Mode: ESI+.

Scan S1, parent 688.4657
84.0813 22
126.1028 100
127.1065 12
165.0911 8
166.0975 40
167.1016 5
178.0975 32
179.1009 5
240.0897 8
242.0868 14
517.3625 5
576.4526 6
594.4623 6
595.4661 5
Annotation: By mass alone: 166.0975 C8H12N3O+, 126.1028 C6H12N3+, 84.0813 C5H10N+. Possible markers: 84.0813 (lysine or pipecolate immonium). Retention 457 s.

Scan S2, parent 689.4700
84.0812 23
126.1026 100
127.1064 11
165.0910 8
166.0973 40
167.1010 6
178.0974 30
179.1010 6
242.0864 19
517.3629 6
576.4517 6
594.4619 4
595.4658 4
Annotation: By mass alone: 166.0973 C8H12N3O+, 126.1026 C6H12N3+, 84.0812 C5H10N+. Possible markers: 84.0812 (lysine or pipecolate immonium). Retention 457 s.

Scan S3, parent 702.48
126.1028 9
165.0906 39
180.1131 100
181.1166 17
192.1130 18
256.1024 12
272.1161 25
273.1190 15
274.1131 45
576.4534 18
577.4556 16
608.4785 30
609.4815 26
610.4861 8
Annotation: By mass alone: 126.1028 C6H12N3+. Retention 458 s.

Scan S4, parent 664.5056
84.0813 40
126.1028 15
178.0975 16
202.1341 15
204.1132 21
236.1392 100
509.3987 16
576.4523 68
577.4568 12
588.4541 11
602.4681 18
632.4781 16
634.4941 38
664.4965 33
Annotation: By mass alone: 126.1028 C6H12N3+, 84.0813 C5H10N+. Possible markers: 84.0813 (lysine or pipecolate immonium). Retention 460 s.

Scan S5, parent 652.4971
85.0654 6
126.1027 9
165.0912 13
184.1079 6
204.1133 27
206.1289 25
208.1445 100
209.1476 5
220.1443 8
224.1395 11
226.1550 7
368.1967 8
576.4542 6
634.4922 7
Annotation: By mass alone: 126.1027 C6H12N3+, 85.0654 C5H9O+. Retention 462 s.

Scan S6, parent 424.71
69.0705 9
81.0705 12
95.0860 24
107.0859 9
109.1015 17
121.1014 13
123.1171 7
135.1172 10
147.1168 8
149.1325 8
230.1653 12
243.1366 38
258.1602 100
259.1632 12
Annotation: By mass alone: 149.1325 C11H17+, 147.1168 C11H15+, 135.1172 C10H15+, 123.1171 C9H15+, 121.1014 C9H13+, 109.1015 C8H13+, 107.0859 C8H11+, 95.0860 C7H11+, 81.0705 C6H9+, 69.0705 C5H9+. Retention 474 s.

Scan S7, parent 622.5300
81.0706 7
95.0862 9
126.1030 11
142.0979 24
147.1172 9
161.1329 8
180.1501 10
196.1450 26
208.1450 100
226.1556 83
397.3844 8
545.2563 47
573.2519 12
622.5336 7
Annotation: By mass alone: 161.1329 C12H17+, 147.1172 C11H15+, 142.0979 C6H12N3O+, 126.1030 C6H12N3+, 95.0862 C7H11+, 81.0706 C6H9+. Retention 475 s.

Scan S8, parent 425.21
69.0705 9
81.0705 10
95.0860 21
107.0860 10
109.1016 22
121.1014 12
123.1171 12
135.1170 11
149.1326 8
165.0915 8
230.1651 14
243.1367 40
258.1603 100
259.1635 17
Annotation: By mass alone: 165.0915 C10H13O2+, 149.1326 C11H17+, 135.1170 C10H15+, 123.1171 C9H15+, 121.1014 C9H13+, 109.1016 C8H13+, 107.0860 C8H11+, 95.0860 C7H11+, 81.0705 C6H9+, 69.0705 C5H9+. Retention 476 s.

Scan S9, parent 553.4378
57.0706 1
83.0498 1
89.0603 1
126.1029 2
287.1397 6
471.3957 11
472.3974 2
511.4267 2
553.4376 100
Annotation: By mass alone: 126.1029 C6H12N3+, 89.0603 C4H9O2+, 83.0498 C5H7O+. Retention 488 s.

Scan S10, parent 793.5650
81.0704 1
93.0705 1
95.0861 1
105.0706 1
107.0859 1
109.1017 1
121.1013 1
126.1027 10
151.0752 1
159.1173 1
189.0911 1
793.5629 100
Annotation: By mass alone: 126.1027 C6H12N3+, 121.1013 C9H13+, 109.1017 C8H13+, 107.0859 C8H11+, 105.0706 C8H9+, 95.0861 C7H11+, 93.0705 C7H9+, 81.0704 C6H9+. Retention 493 s.

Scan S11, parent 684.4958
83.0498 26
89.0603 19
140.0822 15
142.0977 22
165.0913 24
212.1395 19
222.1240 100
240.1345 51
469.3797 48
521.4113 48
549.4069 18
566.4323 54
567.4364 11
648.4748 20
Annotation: By mass alone: 142.0977 C6H12N3O+, 140.0822 C6H10N3O+, 89.0603 C4H9O2+, 83.0498 C5H7O+. Possible markers: 89.0603 (polyethylene glycol unit). Retention 507 s.

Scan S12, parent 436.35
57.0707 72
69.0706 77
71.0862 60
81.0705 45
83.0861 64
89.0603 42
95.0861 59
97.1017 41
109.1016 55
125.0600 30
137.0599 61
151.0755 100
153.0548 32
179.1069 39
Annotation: By mass alone: 153.0548 C8H9O3+, 125.0600 C7H9O2+, 109.1016 C8H13+, 97.1017 C7H13+, 95.0861 C7H11+, 89.0603 C4H9O2+, 83.0861 C6H11+, 81.0705 C6H9+, 71.0862 C5H11+. Possible markers: 89.0603 (polyethylene glycol unit). Retention 511 s.

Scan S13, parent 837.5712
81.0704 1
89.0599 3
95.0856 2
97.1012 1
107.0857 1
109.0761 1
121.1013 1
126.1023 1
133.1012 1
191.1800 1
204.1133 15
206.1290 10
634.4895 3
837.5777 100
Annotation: By mass alone: 133.1012 C10H13+, 126.1023 C6H12N3+, 121.1013 C9H13+, 109.0761 C6H9N2+, 107.0857 C8H11+, 97.1012 C7H13+, 95.0856 C7H11+, 89.0599 C4H9O2+, 81.0704 C6H9+. Possible markers: 89.0599 (polyethylene glycol unit). Retention 518 s.

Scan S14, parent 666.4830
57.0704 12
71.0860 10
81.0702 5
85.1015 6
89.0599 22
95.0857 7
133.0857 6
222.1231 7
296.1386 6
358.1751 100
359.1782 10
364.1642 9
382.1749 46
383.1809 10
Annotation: By mass alone: 95.0857 C7H11+, 89.0599 C4H9O2+, 85.1015 C6H13+, 81.0702 C6H9+, 71.0860 C5H11+, 57.0704 C4H9+. Possible markers: 89.0599 (polyethylene glycol unit). Retention 519 s.

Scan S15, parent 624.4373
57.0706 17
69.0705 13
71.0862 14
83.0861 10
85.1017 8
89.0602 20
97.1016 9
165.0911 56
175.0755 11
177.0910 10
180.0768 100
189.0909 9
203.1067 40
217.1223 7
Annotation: By mass alone: 97.1016 C7H13+, 89.0602 C4H9O2+, 85.1017 C6H13+, 83.0861 C6H11+, 71.0862 C5H11+, 69.0705 C5H9+. Possible markers: 89.0602 (polyethylene glycol unit). Retention 522 s.

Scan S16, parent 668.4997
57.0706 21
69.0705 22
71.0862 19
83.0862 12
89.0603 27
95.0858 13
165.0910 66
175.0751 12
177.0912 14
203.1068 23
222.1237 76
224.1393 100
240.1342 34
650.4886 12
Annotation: By mass alone: 95.0858 C7H11+, 89.0603 C4H9O2+, 83.0862 C6H11+, 71.0862 C5H11+, 69.0705 C5H9+. Possible markers: 89.0603 (polyethylene glycol unit). Retention 531 s.

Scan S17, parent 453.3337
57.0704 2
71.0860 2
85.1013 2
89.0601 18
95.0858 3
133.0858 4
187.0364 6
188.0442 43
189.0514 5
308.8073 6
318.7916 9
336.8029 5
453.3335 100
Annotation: By mass alone: 133.0858 C6H13O3+, 95.0858 C7H11+, 89.0601 C4H9O2+, 71.0860 C5H11+. Possible markers: 89.0601 (polyethylene glycol unit). Retention 533 s.

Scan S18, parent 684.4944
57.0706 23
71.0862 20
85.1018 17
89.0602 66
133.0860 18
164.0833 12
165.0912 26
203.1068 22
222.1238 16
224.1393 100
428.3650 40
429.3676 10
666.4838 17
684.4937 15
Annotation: By mass alone: 133.0860 C6H13O3+, 89.0602 C4H9O2+, 85.1018 C6H13+, 71.0862 C5H11+. Possible markers: 133.0860 (polyethylene glycol unit), 89.0602 (polyethylene glycol unit). Retention 549 s.

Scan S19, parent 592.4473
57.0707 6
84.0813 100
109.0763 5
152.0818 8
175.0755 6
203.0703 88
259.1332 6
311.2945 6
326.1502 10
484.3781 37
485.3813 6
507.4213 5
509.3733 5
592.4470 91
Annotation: By mass alone: 152.0818 C7H10N3O+, 109.0763 C6H9N2+, 84.0813 C5H10N+. Possible markers: 84.0813 (lysine or pipecolate immonium). Retention 550 s.

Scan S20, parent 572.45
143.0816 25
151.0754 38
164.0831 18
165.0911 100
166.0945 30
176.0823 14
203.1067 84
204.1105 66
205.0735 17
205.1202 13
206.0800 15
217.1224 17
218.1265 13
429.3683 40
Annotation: By mass alone: 143.0816 C6H11N2O2+. Retention 553 s.

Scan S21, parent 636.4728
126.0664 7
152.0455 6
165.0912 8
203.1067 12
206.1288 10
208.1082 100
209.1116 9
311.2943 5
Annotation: By mass alone: 152.0455 C6H6N3O2+, 126.0664 C5H8N3O+. Retention 554 s.

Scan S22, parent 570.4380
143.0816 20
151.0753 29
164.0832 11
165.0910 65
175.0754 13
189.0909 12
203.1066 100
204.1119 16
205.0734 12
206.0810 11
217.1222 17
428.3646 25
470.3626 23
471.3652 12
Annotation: By mass alone: 143.0816 C6H11N2O2+. Retention 554 s.

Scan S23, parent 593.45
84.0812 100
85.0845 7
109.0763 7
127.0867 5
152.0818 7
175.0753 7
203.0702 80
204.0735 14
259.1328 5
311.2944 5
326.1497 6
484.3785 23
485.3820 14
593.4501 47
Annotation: By mass alone: 152.0818 C7H10N3O+, 109.0763 C6H9N2+, 84.0812 C5H10N+. Possible markers: 84.0812 (lysine or pipecolate immonium). Retention 555 s.

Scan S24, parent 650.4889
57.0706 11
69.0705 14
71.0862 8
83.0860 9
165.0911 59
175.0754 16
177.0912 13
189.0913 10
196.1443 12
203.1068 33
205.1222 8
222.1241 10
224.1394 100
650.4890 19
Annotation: By mass alone: 83.0860 C6H11+, 71.0862 C5H11+, 69.0705 C5H9+. Retention 561 s.

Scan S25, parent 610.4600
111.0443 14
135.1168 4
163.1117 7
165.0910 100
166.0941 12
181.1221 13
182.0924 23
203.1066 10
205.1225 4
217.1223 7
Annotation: By mass alone: 163.1117 C11H15O+, 111.0443 C6H7O2+. Retention 562 s.

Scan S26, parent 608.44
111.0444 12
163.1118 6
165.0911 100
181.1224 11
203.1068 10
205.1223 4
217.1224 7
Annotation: By mass alone: 163.1118 C11H15O+, 111.0444 C6H7O2+. Retention 563 s.

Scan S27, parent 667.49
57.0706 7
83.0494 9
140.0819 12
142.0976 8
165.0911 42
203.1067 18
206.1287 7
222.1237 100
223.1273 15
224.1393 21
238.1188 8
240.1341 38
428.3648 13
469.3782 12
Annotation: By mass alone: 142.0976 C6H12N3O+, 140.0819 C6H10N3O+, 83.0494 C5H7O+. Retention 564 s.

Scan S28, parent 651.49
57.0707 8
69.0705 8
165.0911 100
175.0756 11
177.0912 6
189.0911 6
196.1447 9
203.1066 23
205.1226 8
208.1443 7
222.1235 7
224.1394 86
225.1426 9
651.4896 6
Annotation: By mass alone: 69.0705 C5H9+. Retention 564 s.

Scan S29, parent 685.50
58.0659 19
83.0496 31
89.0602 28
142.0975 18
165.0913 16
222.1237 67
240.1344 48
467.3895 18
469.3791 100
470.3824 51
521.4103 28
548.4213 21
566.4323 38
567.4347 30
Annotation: By mass alone: 142.0975 C6H12N3O+, 89.0602 C4H9O2+, 83.0496 C5H7O+. Possible markers: 89.0602 (polyethylene glycol unit). Retention 566 s.

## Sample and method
Source: Euphorbiaceae
MS platform: Q-Exactive Plus
Preparation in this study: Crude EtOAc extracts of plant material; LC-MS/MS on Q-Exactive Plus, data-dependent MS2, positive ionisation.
Method: Q-Exactive Plus, ddMS2, positive mode
Material: plant crude extract
Extract: ethyl acetate
Setting: New Caledonia
Project: New Caledonian Euphorbiaceae part2
